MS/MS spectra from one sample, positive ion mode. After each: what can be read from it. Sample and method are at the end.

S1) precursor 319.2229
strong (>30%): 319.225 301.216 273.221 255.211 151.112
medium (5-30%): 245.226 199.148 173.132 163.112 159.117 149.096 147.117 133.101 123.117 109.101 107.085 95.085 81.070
Small ions: 151.112 C10H15O+, 123.117 C9H15+, 109.101 C8H13+, 107.085 C8H11+, 95.085 C7H11+, 81.070 C6H9+. Retention time: 285 s.

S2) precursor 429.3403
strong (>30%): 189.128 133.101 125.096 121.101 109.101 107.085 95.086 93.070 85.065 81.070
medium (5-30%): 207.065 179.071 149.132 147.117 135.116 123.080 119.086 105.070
Small ions: 149.132 C11H17+, 147.117 C11H15+, 135.116 C10H15+, 133.101 C10H13+, 125.096 C8H13O+, 123.080 C8H11O+, 121.101 C9H13+, 119.086 C9H11+, 109.101 C8H13+, 107.085 C8H11+, 105.070 C8H9+, 95.086 C7H11+, 93.070 C7H9+, 85.065 C5H9O+, 81.070 C6H9+. Candidate ion formulas, none certain: C25H49O3S+ 0.26. Retention time: 413 s.

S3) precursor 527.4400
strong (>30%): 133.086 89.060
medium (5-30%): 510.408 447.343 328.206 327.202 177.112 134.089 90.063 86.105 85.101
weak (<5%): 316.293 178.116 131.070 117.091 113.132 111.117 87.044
Small ions: 133.086 C6H13O3+, 89.060 C4H9O2+, 85.101 C6H13+. Retention time: 398 s.

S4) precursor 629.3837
strong (>30%): 315.195 [C20H27O3+] 187.112 [C13H15O+]
medium (5-30%): 269.190 [C19H25O+] 199.112 [C14H15O+] 163.112 [C11H15O+] 149.097 [C10H13O+] 133.101 [C10H13+] 131.086 [C10H11+] 125.096 [C8H13O+] 119.086 [C9H11+] 109.101 [C8H13+] 107.085 [C8H11+] 95.085 [C7H11+] 93.070 [C7H9+] 81.070 [C6H9+]
weak (<5%): 145.101 [C11H13+] 135.080 [C9H11O+] 123.081 [C8H11O+]
Best ion formula, uncertain: C40H53O6+. Confidence 0.81. Retention time: 340 s.

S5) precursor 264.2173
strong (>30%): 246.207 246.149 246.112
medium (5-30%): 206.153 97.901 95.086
Losses from the precursor: H2O to 246.207. Retention time: 120 s.

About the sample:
Organism listed for the study: Homo sapiens
Mass spectrometer: Q Exactive
Preparation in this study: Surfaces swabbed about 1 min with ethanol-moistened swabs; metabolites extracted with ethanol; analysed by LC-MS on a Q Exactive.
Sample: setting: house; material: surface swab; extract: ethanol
Study: Homechem LCMS data
